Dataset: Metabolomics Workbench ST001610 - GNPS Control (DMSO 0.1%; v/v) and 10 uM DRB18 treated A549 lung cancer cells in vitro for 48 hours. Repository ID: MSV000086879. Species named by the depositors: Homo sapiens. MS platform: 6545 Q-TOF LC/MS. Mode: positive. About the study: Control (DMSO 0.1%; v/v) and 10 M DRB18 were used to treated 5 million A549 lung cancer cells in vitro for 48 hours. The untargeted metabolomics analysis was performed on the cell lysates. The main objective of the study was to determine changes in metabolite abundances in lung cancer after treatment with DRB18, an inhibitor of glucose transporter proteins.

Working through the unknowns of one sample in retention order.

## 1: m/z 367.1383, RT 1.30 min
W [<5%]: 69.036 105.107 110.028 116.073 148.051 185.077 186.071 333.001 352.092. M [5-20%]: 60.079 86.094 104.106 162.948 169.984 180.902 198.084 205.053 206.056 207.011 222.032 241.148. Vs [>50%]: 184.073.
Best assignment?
Best ion formula, uncertain: C10H29N2O8P2+. Another ion of the same compound would help confirm this. (p = 0.73).
Peak formulas, by exact mass: 104.106: C5H14NO+; 184.073: C5H15NO4P+; 206.056: C7H13NO4P+

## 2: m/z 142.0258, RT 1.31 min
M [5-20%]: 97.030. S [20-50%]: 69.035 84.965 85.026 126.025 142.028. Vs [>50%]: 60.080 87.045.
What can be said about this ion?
Best ion formula, uncertain: C2H9NO4P+. Much of the strong signal is not assigned to this ion.

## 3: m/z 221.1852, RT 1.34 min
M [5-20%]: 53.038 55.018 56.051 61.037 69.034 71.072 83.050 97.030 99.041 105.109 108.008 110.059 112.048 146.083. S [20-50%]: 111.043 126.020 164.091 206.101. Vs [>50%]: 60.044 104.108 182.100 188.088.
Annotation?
Small ions: 104.108 C5H14NO+, 60.044 C2H6NO+. Commonly read as 104.108 (choline), though other structures fit. Formula: undetermined. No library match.

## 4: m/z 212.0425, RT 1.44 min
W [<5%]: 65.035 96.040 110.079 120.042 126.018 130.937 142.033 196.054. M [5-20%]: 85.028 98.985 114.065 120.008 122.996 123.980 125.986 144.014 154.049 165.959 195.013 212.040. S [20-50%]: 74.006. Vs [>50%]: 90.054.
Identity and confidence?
[M+H]+ of C4H10N3O5P; best candidate, uncertain: Phosphocreatine, CN(CC(=O)O)C(=N)NP(=O)(O)O. Class: Carboxylic acids and derivatives. (p = 0.58).
Peak formulas, by exact mass: 90.054: C3H8NO2+; 98.985: H4O4P+; 123.980: CH3NO4P+ loss of C3H8N2O
Structure candidates for C4H10N3O5P [M+H]+, most likely first: 58% Phosphocreatine, CN(CC(=O)O)C(=N)NP(=O)(O)O; 3% 3-[[amino-(phosphonoamino)methylidene]amino]propanoic acid, NC(=NCCC(=O)O)NP(=O)(O)O; 39% something else

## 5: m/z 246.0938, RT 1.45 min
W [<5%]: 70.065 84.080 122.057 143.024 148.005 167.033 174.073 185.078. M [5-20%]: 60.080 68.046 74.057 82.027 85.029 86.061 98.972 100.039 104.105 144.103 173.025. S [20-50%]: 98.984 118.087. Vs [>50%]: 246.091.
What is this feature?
Small ions: 144.103 C7H14NO2+, 118.087 C5H12NO2+, 84.080 C5H10N+, 70.065 C4H8N+, 60.080 C3H10N+. Formula candidates: C8H17NNaO6+, score 0.23. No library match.

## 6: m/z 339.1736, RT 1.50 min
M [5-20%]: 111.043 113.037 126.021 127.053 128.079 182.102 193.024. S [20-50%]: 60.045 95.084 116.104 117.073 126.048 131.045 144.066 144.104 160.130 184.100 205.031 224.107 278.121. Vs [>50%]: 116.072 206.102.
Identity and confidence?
Small ions: 144.066 C6H10NO3+, 60.045 C2H6NO+. Formula: undetermined. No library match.

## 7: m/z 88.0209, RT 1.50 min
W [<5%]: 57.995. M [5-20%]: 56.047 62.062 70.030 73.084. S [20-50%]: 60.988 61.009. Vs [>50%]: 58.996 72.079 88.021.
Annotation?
Best ion formula, uncertain: C3H6NS+.

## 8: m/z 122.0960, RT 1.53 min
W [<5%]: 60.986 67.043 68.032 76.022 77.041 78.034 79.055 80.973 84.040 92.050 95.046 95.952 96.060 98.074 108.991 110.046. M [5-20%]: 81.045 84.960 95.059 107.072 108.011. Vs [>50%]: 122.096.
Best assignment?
C8H12N+; most likely C8H11N as [M+H]+. No structure assigned.

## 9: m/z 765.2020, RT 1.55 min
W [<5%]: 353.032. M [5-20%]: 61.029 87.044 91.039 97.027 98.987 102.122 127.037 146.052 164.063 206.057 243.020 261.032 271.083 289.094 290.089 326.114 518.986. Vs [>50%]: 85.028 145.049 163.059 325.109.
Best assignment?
Small ions: 91.039 C3H7O3+, 87.044 C4H7O2+, 85.028 C4H5O2+, 61.029 C2H5O2+. Formula: undetermined. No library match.

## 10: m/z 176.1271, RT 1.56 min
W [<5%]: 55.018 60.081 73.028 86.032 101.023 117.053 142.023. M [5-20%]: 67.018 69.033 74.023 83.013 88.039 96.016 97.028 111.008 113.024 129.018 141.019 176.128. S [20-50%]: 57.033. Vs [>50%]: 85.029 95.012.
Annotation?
Ion formula C8H18NO3+; adduct and structure open.

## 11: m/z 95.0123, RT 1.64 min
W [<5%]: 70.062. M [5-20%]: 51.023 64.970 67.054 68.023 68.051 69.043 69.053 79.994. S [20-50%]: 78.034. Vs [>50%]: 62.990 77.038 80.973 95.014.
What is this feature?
Best ion formula, uncertain: C5H3O2+. May be an in-source fragment. Much of the strong signal is not assigned to this ion.

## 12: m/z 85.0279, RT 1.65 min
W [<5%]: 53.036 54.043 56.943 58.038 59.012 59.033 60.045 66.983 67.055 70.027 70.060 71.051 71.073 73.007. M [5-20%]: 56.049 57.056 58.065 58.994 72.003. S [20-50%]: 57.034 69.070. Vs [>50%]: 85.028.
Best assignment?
Ion formula C4H5O2+; adduct and structure open. May be an in-source fragment.

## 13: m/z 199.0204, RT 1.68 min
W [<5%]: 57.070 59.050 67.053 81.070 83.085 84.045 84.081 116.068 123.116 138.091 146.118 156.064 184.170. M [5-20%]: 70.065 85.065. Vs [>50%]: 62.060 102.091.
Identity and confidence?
Ion formula C6H8NaO6+; adduct and structure open. Another ion of the same compound would help confirm this. Much of the strong signal is not assigned to this ion.

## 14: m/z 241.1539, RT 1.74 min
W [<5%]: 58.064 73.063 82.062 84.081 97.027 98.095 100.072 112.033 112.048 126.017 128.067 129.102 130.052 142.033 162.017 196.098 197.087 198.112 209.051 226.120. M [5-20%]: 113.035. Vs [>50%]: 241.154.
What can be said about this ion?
Best ion formula, uncertain: C12H21N2O3+. The call may need more than this one scan.

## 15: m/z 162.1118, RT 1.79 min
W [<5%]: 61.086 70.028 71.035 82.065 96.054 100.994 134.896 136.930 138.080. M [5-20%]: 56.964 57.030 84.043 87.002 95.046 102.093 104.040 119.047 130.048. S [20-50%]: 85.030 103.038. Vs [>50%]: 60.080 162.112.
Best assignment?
Best ion formula, uncertain: C7H16NO3+. The call may need more than this one scan. (p = 0.77).
Peak formulas, by exact mass: 60.080: C3H10N+; 70.028: C3H4NO+ loss of C4H12O2; 103.038: C4H7O3+ loss of C3H9N; 162.112: C7H16NO3+ (precursor)

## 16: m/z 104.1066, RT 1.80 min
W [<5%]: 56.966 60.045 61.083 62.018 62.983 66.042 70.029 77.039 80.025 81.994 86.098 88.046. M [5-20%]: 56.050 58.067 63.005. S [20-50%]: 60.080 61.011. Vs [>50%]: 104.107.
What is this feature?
Best ion formula, uncertain: C5H14NO+. Another ion of the same compound would help confirm this. (p = 0.87).
Peak formulas, by exact mass: 56.050: C3H6N+ loss of C2H8O; 60.045: C2H6NO+ loss of C3H8; 60.080: C3H10N+ loss of C2H4O; 104.107: C5H14NO+ (precursor)

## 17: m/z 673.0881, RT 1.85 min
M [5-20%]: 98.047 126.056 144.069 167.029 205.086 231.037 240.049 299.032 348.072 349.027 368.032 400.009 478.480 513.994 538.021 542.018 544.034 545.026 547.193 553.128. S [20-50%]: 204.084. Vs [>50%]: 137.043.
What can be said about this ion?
Small ions: 126.056 C6H8NO2+. Formula: undetermined. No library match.

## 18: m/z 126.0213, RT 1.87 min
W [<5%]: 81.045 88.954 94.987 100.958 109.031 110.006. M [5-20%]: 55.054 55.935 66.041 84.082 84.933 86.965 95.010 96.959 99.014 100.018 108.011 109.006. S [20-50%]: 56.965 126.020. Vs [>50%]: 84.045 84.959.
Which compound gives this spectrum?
Best ion formula, uncertain: C2H8NO3S+. The call may need more than this one scan. Much of the strong signal is not assigned to this ion.

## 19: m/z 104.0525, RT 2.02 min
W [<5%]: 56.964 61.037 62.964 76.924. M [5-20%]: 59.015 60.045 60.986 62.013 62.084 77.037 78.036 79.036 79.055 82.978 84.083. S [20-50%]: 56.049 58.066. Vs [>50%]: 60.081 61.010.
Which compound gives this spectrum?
Best ion formula, uncertain: C4H10NS+. The call may need more than this one scan. (p = 0.81).
Peak formulas, by exact mass: 56.049: C3H6N+ loss of CH4S; 58.066: C3H8N+ loss of CH2S; 60.081: C3H10N+ loss of CS; 61.010: C2H5S+ loss of C2H5N
Structure candidates for C4H9NS [M+H]+, most likely first: 11% CSCCC=N (in silico); 5% 1-(methylsulfanylmethyl)aziridine, CSCN1CC1; 5% N-(methylsulfanylmethyl)ethenamine, C=CNCSC; 79% something else

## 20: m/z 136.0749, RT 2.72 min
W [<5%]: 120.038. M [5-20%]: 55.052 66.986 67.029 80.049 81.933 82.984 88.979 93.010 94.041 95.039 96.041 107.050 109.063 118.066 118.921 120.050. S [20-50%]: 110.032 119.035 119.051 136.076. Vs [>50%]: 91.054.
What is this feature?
Ion formula C8H10NO+; adduct and structure open.

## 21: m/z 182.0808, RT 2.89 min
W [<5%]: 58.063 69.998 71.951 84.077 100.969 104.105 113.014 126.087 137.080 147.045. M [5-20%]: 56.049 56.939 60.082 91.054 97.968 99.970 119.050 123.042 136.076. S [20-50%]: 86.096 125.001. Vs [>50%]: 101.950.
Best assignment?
C9H12NO3+; most likely C9H11NO3 as [M+H]+. No structure assigned. Much of the strong signal is not assigned to this ion.

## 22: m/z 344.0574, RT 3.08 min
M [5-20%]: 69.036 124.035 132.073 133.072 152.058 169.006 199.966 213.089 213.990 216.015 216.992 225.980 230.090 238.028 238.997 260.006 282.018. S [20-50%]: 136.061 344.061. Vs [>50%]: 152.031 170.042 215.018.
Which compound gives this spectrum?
Best ion formula, uncertain: C11H15NNaO10+. Class: Carboxylic acids and derivatives. (p = 0.61).
Peak formulas, by exact mass: 136.061: C4H10NO4+; 152.031: C5H7NNaO3+; 170.042: C5H9NNaO4+; 199.966: C2H2NO10+; 216.015: C7H6NO7+; 225.980: C2H5NNaO10+; 260.006: C8H6NO9+ loss of C3H9NaO; 344.061: C11H15NNaO10+ (precursor)
